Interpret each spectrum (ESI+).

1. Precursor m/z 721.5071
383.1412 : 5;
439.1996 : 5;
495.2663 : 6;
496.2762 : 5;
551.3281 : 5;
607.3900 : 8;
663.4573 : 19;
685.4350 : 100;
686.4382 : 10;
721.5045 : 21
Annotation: Tentative composition C44H70N2O4P+. Another ion of the same compound would help confirm this. Some main peaks are unassigned, so the spectrum may be mixed. RT 10.3 min.

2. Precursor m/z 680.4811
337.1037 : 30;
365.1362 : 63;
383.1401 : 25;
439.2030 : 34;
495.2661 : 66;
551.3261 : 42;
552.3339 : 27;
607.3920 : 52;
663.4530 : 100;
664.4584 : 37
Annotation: Mass differences fit NH3 to 663.4530. Tentative composition C42H67NO4P+. This scan alone may not settle the call. RT 10.3 min.

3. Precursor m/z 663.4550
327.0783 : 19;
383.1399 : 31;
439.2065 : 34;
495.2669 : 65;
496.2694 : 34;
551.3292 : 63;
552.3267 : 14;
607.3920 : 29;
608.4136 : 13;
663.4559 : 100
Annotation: Mass differences fit C4H8 to 607.3920. Likely Tris(2,4-di-tert-butylphenyl)phosphate, CC(C)(C)c1ccc(OP(=O)(Oc2ccc(C(C)(C)C)cc2C(C)(C)C)Oc2ccc(C(C)(C)C)cc2C(C)(C)C)c(C(C)(C)C)c1 (C42H63O4P, [M+H]+). Class: Organic phosphoric acids and derivatives. (p = 0.81). RT 10.3 min.
Candidates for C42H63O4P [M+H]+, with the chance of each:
  Tris(2,4-di-tert-butylphenyl)phosphate, CC(C)(C)c1ccc(OP(=O)(Oc2ccc(C(C)(C)C)cc2C(C)(C)C)Oc2ccc(C(C)(C)C)cc2C(C)(C)C)c(C(C)(C)C)c1: 81%
  other: 19%

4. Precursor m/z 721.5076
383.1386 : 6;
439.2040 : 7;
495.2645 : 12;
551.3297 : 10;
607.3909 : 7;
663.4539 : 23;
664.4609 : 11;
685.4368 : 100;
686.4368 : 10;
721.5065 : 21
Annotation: Tentative composition C44H70N2O4P+. Another ion of the same compound would help confirm this. Some main peaks are unassigned, so the spectrum may be mixed. RT 10.3 min.

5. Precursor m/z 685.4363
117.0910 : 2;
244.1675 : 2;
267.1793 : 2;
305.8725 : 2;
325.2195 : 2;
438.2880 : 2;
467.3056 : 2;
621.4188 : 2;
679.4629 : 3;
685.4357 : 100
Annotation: Mass differences fit CH2O2 + H2O to 621.4188. Tentative composition C42H63NaO4P+. Another ion of the same compound would help confirm this. RT 10.3 min.

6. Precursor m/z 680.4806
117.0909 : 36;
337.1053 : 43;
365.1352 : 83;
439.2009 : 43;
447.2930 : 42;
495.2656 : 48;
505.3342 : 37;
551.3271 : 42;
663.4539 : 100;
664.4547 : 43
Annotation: Mass differences fit NH3 to 663.4539. Tentative composition C42H67NO4P+. This scan alone may not settle the call. RT 10.3 min.

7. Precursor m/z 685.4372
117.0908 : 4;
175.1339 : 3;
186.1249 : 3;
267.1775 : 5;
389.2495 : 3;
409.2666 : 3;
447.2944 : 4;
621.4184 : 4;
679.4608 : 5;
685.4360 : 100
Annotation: Tentative composition C42H63NaO4P+. Another ion of the same compound would help confirm this. RT 10.3 min.

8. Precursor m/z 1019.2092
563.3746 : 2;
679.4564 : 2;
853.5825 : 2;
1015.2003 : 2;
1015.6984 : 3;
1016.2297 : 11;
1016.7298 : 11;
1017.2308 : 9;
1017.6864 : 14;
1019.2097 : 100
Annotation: No confident formula. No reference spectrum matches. RT 10.3 min.

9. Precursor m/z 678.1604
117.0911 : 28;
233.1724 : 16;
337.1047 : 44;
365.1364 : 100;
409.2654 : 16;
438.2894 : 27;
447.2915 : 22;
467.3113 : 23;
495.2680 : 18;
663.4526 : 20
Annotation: Fragments with one fitting formula: 117.0911 C6H13O2+. No confident formula. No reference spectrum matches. RT 10.3 min.

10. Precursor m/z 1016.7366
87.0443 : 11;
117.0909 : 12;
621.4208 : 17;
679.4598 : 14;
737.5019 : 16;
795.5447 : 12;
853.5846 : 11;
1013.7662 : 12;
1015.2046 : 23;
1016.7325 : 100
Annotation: Fragments with one fitting formula: 117.0909 C6H13O2+, 87.0443 C4H7O2+. No confident formula. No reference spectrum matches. RT 10.3 min.

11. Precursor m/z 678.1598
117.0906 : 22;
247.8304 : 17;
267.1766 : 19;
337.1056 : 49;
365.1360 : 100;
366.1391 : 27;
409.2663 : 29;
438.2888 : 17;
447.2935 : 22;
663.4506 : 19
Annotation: Fragments with one fitting formula: 117.0906 C6H13O2+. No confident formula. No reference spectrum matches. RT 10.3 min.

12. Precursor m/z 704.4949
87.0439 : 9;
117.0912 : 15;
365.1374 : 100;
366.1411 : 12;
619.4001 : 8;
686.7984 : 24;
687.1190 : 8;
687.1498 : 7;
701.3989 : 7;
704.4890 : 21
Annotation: Fragments with one fitting formula: 117.0912 C6H13O2+, 87.0439 C4H7O2+. No confident formula. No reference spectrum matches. RT 10.4 min.

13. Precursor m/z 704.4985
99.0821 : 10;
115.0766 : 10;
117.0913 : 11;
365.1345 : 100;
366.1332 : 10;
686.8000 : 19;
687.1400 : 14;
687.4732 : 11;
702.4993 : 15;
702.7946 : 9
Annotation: Mass differences fit NH3 to 687.4732. Fragments with one fitting formula: 117.0913 C6H13O2+. No confident formula. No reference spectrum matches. RT 10.4 min.

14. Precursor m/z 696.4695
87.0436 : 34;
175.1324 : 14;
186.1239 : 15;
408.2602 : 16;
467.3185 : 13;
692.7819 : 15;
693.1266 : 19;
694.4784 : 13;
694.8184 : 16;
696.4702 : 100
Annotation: Fragments with one fitting formula: 87.0436 C4H7O2+. No confident formula. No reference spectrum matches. RT 10.4 min.

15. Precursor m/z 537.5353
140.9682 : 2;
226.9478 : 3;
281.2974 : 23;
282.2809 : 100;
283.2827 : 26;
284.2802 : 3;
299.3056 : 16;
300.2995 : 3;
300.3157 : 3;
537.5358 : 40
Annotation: Ion formula C34H69N2O2+; adduct and structure open. This scan alone may not settle the call. RT 10.4 min.

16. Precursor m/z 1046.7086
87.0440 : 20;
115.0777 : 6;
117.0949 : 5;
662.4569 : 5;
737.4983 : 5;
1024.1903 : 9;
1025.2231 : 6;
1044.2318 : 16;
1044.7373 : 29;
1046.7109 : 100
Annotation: Fragments with one fitting formula: 87.0440 C4H7O2+. No confident formula. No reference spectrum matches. RT 10.4 min.

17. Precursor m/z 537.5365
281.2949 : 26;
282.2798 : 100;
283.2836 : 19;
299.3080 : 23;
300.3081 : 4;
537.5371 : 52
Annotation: Tentatively N-[2-(hexadecanoylamino)ethyl]hexadecanamide, CCCCCCCCCCCCCCCC(=O)NCCNC(=O)CCCCCCCCCCCCCCC or a related isomer (C34H68N2O2, [M+H]+). Class: Fatty Acyls. (p = 0.68). RT 10.4 min.
Candidates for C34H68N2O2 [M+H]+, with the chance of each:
  N-[2-(hexadecanoylamino)ethyl]hexadecanamide, CCCCCCCCCCCCCCCC(=O)NCCNC(=O)CCCCCCCCCCCCCCC: 68%
  other: 32%

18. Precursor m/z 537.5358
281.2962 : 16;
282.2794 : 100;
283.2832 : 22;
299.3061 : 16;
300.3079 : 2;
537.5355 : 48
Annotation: Tentatively N-[2-(hexadecanoylamino)ethyl]hexadecanamide, CCCCCCCCCCCCCCCC(=O)NCCNC(=O)CCCCCCCCCCCCCCC or a related isomer (C34H68N2O2, [M+H]+). (p = 0.68). RT 10.4 min.
Candidates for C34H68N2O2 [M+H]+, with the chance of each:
  N-[2-(hexadecanoylamino)ethyl]hexadecanamide, CCCCCCCCCCCCCCCC(=O)NCCNC(=O)CCCCCCCCCCCCCCC: 68%
  other: 32%

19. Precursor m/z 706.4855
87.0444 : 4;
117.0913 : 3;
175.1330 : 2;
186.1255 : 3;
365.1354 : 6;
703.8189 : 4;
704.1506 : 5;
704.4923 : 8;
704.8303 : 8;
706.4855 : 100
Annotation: Fragments with one fitting formula: 117.0913 C6H13O2+, 87.0444 C4H7O2+. No confident formula. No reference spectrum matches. RT 10.5 min.

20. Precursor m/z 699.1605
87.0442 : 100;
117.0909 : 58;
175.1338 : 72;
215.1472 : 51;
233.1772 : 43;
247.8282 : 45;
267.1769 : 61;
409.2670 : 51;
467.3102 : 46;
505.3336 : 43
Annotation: Fragments with one fitting formula: 117.0909 C6H13O2+, 87.0442 C4H7O2+. No confident formula. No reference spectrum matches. RT 10.5 min.

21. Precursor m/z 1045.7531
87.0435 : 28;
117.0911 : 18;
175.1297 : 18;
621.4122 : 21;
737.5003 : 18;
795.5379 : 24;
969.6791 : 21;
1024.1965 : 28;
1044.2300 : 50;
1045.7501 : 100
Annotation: Fragments with one fitting formula: 117.0911 C6H13O2+, 87.0435 C4H7O2+. No confident formula. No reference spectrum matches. RT 10.5 min.

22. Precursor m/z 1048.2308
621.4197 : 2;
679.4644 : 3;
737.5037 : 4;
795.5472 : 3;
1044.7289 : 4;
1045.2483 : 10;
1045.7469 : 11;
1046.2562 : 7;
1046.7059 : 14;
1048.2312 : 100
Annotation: No confident formula. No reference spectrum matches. RT 10.5 min.

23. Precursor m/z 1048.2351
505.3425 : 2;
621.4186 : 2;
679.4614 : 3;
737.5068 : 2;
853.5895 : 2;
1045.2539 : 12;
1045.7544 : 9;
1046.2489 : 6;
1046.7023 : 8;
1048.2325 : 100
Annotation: No confident formula. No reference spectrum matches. RT 10.6 min.

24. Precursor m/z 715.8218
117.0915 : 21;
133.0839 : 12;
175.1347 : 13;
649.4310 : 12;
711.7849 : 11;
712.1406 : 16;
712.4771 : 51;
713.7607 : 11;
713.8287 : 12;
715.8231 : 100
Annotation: Fragments with one fitting formula: 117.0915 C6H13O2+. No confident formula. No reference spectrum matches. RT 10.6 min.

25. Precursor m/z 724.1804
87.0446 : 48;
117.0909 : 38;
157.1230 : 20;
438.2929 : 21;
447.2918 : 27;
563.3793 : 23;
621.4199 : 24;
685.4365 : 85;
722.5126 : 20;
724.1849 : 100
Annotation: Fragments with one fitting formula: 117.0909 C6H13O2+, 87.0446 C4H7O2+. No confident formula. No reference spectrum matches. RT 10.8 min.

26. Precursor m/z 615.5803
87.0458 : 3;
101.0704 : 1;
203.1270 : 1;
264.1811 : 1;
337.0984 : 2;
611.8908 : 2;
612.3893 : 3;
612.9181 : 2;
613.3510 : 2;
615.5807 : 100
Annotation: Tentative composition C38H76N2NaO2+. Another ion of the same compound would help confirm this. RT 10.8 min.

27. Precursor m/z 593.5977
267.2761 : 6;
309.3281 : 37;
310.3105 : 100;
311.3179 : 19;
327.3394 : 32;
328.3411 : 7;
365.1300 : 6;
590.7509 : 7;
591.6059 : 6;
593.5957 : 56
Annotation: Tentatively CCCCCCCCCCCCCCCCCC(=O)NCCNC(=O)CCCCCCCCCCCCCCCCC or a related isomer (C38H76N2O2, [M+H]+). This scan alone may not settle the call. (p = 0.62). RT 10.8 min.
Candidates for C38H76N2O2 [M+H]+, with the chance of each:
  CCCCCCCCCCCCCCCCCC(=O)NCCNC(=O)CCCCCCCCCCCCCCCCC: 62%
  CC(C)CCCCCCCCCCCCCCC(=O)NCCNC(=O)CCCCCCCCCCCCCCC(C)C: 7%
  other: 31%

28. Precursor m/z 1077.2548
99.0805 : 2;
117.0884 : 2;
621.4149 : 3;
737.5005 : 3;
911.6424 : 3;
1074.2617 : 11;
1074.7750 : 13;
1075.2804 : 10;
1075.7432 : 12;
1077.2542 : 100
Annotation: Fragments with one fitting formula: 99.0805 C6H11O+. No confident formula. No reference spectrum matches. RT 10.8 min.

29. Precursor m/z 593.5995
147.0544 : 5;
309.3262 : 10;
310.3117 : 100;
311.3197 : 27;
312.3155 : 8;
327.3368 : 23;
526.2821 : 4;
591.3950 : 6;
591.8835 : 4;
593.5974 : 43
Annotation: Ion formula C38H77N2O2+; adduct and structure open. This scan alone may not settle the call. RT 10.9 min.

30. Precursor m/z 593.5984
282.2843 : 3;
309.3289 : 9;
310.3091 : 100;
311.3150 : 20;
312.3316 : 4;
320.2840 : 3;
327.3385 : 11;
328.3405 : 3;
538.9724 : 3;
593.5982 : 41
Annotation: Ion formula C38H77N2O2+; adduct and structure open. This scan alone may not settle the call. RT 10.9 min.

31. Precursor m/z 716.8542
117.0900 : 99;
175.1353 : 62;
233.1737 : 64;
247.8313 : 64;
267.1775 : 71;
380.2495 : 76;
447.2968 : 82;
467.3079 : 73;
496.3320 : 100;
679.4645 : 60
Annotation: No confident formula. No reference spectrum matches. RT 10.9 min.

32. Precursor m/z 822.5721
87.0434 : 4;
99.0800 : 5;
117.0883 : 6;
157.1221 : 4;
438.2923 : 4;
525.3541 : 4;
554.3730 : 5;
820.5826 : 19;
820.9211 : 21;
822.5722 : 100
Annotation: Fragments with one fitting formula: 157.1221 C9H17O2+, 99.0800 C6H11O+. No confident formula. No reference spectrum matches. RT 11.0 min.

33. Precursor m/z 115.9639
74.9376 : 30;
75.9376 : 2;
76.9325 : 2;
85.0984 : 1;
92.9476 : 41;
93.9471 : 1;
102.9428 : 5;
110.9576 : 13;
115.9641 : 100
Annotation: Likely inorganic or metal-containing ion. (p = 0.80). RT 11.1 min.

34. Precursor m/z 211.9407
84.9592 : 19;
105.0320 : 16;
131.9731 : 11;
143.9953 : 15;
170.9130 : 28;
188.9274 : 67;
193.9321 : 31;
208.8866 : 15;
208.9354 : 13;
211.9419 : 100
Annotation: Likely inorganic or metal-containing ion. (p = 0.65). RT 11.1 min.

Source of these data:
Sample origin: Homo sapiens
MS platform: maXis
Material: feces
Data set: Danone fermentation study
